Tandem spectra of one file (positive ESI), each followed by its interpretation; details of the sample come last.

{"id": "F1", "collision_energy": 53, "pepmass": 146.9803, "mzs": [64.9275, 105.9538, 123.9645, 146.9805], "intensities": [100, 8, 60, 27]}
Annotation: Likely inorganic or metal-containing ion. Confidence 0.80. Elutes at 0.4 min.

{"id": "F2", "collision_energy": 53, "pepmass": 81.0448, "mzs": [53.9979, 54.0342, 81.0448], "intensities": [50, 100, 54], "assignment": ["", "C3H4N+ loss of HCN", "C4H5N2+ (precursor)"]}
Annotation: Ion C4H5N2+, likely [M+H]+ of C4H4N2; structure open. Confidence 0.88. Elutes at 0.4 min.
Candidates for C4H4N2 [M+H]+, with the chance of each: Pyrimidine, c1cncnc1, p=29%; Pyridazine, c1ccnnc1, p=7%; Pyrazine, c1cnccn1, p=7%; none of these, p=57%

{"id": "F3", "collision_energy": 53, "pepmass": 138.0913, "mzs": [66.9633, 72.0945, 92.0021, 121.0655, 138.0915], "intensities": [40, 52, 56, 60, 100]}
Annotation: Composition C8H12NO+; not identified further. Elutes at 0.3 min.

{"id": "F4", "collision_energy": 53, "z": "1+", "pepmass": 83.0604, "mzs": [54.8760, 56.0499], "intensities": [33, 100], "assignment": ["", "C3H6N+ loss of HCN"]}
Annotation: [M+H]+ of C4H6N2; best candidate, uncertain: Fomepizole, Cc1cn[nH]c1. A better scan would help confirm this. Confidence 0.60. Elutes at 0.4 min.
Candidates for C4H6N2 [M+H]+, with the chance of each: Fomepizole, Cc1cn[nH]c1, p=60%; 4-methylimidazole, Cc1cnc[nH]1, p=8%; none of these, p=32%

{"id": "F5", "collision_energy": 53, "z": "1+", "pepmass": 356.3521, "mzs": [72.0809, 91.9227, 92.0017, 195.0624, 303.9202, 311.2940, 313.3157, 356.3521], "intensities": [94, 11, 15, 13, 14, 16, 14, 100], "assignment": ["C4H10N+", "", "", "", "", "C20H39O2+ loss of C2H7N", "", "C22H46NO2+ (precursor)"]}
Annotation: Ion C22H46NO2+, likely [M+H]+ of C22H45NO2; structure open. Likely class: Fatty Acyls. A better scan would help confirm this. Confidence 0.85. Elutes at 0.3 min.
Candidates for C22H45NO2 [M+H]+, with the chance of each: 2-(dimethylamino)ethyl octadecanoate, CCCCCCCCCCCCCCCCCC(=O)OCCN(C)C, p=15%; none of these, p=85%

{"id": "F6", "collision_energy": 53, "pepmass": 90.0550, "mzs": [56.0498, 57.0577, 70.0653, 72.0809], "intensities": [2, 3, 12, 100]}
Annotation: Composition C3H8NO2+; not identified further. Much of the strong signal is not assigned to this ion. The spectrum may be mixed. Elutes at 0.4 min.

{"id": "F7", "collision_energy": 53, "z": "1+", "pepmass": 114.0662, "mzs": [50.9989, 57.0453, 58.0653, 72.0445, 86.0714, 104.0820, 114.0664], "intensities": [1, 1, 1, 3, 7, 3, 100], "assignment": ["", "C2H5N2+ loss of C2H3NO", "C3H8N+ loss of CN2O", "C3H6NO+ loss of CH2N2", "C3H8N3+ loss of CO", "", "C4H8N3O+ (precursor)"]}
Annotation: Tentatively Creatinine, CN1CC(=O)NC1=N or a related isomer (C4H7N3O, [M+H]+). Confidence 0.51. Elutes at 0.4 min.
Candidates, with the chance of each: Creatinine, CN1CC(=O)NC1=N as [M+H]+, p=26%; Creatine, CN(CC(=O)O)C(=N)N as [M+H-H2O]+, p=7%; none of these, p=67%

{"id": "F8", "collision_energy": 53, "pepmass": 74.0601, "mzs": [56.0498, 57.0339, 74.0600], "intensities": [100, 33, 91], "assignment": ["C3H6N+ loss of H2O", "C3H5O+ loss of NH3", "C3H8NO+ (precursor)"]}
Annotation: Ion C3H8NO+, likely [M+H]+ of C3H7NO; structure open. Confidence 0.97. The spectrum may be mixed. Elutes at 0.3 min.
Candidates for C3H7NO [M+H]+, with the chance of each: Aminoacetone, CC(=O)CN, p=25%; Propanamide, CCC(N)=O, p=4%; 3-Aminopropanal, NCCC=O, p=3%; none of these, p=68%

{"id": "F9", "collision_energy": 53, "z": "1+", "pepmass": 137.0458, "mzs": [55.0295, 61.9608, 92.0040, 93.0584, 94.0405, 103.0266, 110.0352, 119.0357, 137.0459], "intensities": [10, 5, 7, 5, 5, 5, 11, 16, 100], "assignment": ["C2H3N2+ loss of C3H2N2O", "", "", "", "C4H4N3+ loss of HNCO", "", "C4H4N3O+ loss of HCN", "C5H3N4+ loss of H2O", "C5H5N4O+ (precursor)"]}
Annotation: [M+H]+ of C5H4N4O, probably Hypoxanthine, Oc1ncnc2nc[nH]c12. Likely class: Imidazopyrimidines. Confidence 0.74. Elutes at 0.5 min.
Candidates for C5H4N4O [M+H]+, with the chance of each: Hypoxanthine, Oc1ncnc2nc[nH]c12, p=74%; Allopurinol, Oc1ncnc2n[nH]cc12, p=5%; none of these, p=21%

{"id": "F10", "collision_energy": 53, "z": "1+", "pepmass": 132.1019, "mzs": [69.0701, 72.0810, 86.0965, 90.0551, 132.1020], "intensities": [8, 3, 100, 5, 5], "assignment": ["C5H9+ loss of CH5NO2", "", "C5H12N+ loss of CH2O2", "C3H8NO2+ loss of C3H6", "C6H14NO2+ (precursor)"]}
Annotation: Tentatively Leucine, CC(C)CC(N)C(=O)O or a related isomer (C6H13NO2, [M+H]+). Likely class: Carboxylic acids and derivatives. Confidence 0.55. Elutes at 0.4 min.
Candidates for C6H13NO2 [M+H]+, with the chance of each: Leucine, CC(C)CC(N)C(=O)O, p=27%; Isoleucine, CCC(C)C(N)C(=O)O, p=10%; none of these, p=63%

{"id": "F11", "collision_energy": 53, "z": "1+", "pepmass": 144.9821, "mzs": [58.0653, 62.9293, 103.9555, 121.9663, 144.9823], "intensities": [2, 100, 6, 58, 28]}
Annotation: Likely inorganic or metal-containing ion. Confidence 0.80. Elutes at 0.4 min.

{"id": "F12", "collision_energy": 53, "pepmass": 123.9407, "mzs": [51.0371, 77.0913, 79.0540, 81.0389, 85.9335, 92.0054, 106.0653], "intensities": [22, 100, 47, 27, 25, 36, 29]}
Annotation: Unassigned. The spectrum may be mixed. Elutes at 0.2 min.

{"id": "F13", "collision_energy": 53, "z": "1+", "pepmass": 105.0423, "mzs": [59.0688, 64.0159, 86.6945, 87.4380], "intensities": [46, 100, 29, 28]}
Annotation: Tentative composition C4H6N2Na+. Much of the strong signal is not assigned to this ion. Elutes at 0.5 min.

{"id": "F14", "collision_energy": 53, "z": "1+", "pepmass": 388.2540, "mzs": [73.8824, 89.0600, 91.9993, 92.0046, 280.1329, 371.2280, 388.2513], "intensities": [16, 27, 29, 44, 23, 100, 35], "assignment": ["", "C4H9O2+", "", "", "", "C16H35O9+ loss of NH3", "C16H38NO9+ (precursor)"]}
Annotation: [M+NH4]+ of C16H34O9, probably Octaethylene glycol, OCCOCCOCCOCCOCCOCCOCCOCCO. A better scan would help confirm this. Confidence 0.75. Elutes at 0.3 min.
Candidates for C16H34O9 [M+NH4]+, with the chance of each: Octaethylene glycol, OCCOCCOCCOCCOCCOCCOCCOCCO, p=75%; none of these, p=25%

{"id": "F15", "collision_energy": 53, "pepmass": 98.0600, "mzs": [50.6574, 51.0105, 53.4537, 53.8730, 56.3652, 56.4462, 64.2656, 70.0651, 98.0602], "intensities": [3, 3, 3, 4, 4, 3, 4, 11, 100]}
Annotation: Composition C5H8NO+; not identified further. A better scan would help confirm this. Elutes at 0.2 min.

{"id": "F16", "collision_energy": 53, "z": "1+", "pepmass": 344.2274, "mzs": [53.2642, 56.8508, 57.3707, 77.3252, 89.0600, 115.7830, 327.2022, 334.1524], "intensities": [20, 14, 16, 20, 56, 26, 100, 23], "assignment": ["", "", "", "", "C4H9O2+", "", "C14H31O8+ loss of NH3", ""]}
Annotation: Tentatively heptaethylene glycol, OCCOCCOCCOCCOCCOCCOCCO or a related isomer (C14H30O8, [M+NH4]+). Confidence 0.52. Elutes at 0.3 min.
Candidates for C14H30O8 [M+NH4]+, with the chance of each: heptaethylene glycol, OCCOCCOCCOCCOCCOCCOCCO, p=48%; none of these, p=52%

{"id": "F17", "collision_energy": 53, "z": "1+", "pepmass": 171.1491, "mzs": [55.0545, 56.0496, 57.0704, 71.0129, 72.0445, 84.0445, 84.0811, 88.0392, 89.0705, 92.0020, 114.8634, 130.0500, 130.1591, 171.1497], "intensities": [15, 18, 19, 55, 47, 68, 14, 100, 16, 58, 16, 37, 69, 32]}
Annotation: Composition C9H19N2O+; not identified further. A better scan would help confirm this. Elutes at 0.3 min.

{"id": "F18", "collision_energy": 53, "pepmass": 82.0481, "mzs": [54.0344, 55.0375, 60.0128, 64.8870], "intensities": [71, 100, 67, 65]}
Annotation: Composition C4H5N2+; not identified further. The selected precursor is its M+1 isotope peak. Elutes at 0.5 min.

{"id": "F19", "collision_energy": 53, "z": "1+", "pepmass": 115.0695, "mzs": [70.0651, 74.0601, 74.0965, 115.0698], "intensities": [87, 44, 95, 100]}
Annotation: Composition C4H8N3O+; not identified further. The selected precursor is its M+1 isotope peak. Elutes at 0.2 min.

{"id": "F20", "collision_energy": 53, "z": "1+", "pepmass": 268.1038, "mzs": [71.9380, 91.0356, 92.0015, 119.0350, 136.0618, 268.1029], "intensities": [7, 7, 13, 11, 100, 14], "assignment": ["", "", "C4N2O+•", "", "C5H6N5+", "C10H14N5O4+ (precursor)"]}
Annotation: Tentatively Adenosine, Nc1ncnc2c1ncn2C1OC(CO)C(O)C1O or a related isomer (C10H13N5O4, [M+H]+). Confidence 0.52. Elutes at 0.3 min.
Candidates for C10H13N5O4 [M+H]+, with the chance of each: Adenosine, Nc1ncnc2c1ncn2C1OC(CO)C(O)C1O, p=34%; none of these, p=66%

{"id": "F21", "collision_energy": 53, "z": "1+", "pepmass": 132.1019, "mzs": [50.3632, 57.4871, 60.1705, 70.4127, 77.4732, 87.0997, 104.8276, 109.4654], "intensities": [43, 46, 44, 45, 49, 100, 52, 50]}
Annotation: Composition C6H14NO2+; not identified further. A better scan would help confirm this. Much of the strong signal is not assigned to this ion. Elutes at 0.3 min.

{"id": "F22", "collision_energy": 53, "z": "1+", "pepmass": 90.0913, "mzs": [56.0498, 57.0576, 70.0653, 72.0809, 90.0914], "intensities": [3, 3, 11, 100, 56], "assignment": ["", "", "", "C4H10N+ loss of H2O", "C4H12NO+ (precursor)"]}
Annotation: [M+H]+ of C4H11NO, probably Dimethylethanolamine, CN(C)CCO. Likely class: Organonitrogen compounds. Confidence 0.77. Elutes at 0.4 min.
Candidates for C4H11NO [M+H]+, with the chance of each: Dimethylethanolamine, CN(C)CCO, p=77%; none of these, p=23%

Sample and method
Mass spectrometer: Thermo Q Exactive Orbitrap
Study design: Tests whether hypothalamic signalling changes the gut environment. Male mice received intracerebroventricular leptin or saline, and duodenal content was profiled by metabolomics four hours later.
Run type: pooled QC
Sample: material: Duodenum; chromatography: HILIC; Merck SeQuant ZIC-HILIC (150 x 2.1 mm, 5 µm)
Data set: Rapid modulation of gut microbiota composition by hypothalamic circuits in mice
